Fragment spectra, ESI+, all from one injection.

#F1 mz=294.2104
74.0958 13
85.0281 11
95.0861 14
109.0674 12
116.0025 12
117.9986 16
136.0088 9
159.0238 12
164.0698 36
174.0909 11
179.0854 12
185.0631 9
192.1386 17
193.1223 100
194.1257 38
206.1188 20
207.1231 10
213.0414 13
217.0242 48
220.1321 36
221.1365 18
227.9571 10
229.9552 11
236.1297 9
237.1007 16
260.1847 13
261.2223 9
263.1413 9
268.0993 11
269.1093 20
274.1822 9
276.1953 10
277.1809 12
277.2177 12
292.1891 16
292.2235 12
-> Losses from the precursor: NH3 to 277.1809. By mass alone: 85.0281 C4H5O2+. It comes off at 35.4 min.

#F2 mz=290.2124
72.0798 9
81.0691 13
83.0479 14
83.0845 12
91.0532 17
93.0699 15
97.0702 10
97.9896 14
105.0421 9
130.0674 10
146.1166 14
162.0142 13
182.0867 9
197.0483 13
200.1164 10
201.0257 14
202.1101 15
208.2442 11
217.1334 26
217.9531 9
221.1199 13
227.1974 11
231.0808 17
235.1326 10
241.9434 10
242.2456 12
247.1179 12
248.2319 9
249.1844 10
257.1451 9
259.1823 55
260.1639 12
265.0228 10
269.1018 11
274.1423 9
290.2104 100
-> Tentative composition C16H29NNaO2+. Another ion of the same compound would help confirm this. It comes off at 35.4 min.

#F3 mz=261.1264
187.0505 100 C10H7N2O2+ (C4H10O lost)
188.0540 11
205.0622 4
-> Tentative composition C14H17N2O3+. It comes off at 35.4 min.

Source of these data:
MS platform: maXis
Preparation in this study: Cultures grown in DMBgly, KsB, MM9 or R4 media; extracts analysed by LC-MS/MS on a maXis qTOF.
Run type: medium control
Medium: MM9
Study: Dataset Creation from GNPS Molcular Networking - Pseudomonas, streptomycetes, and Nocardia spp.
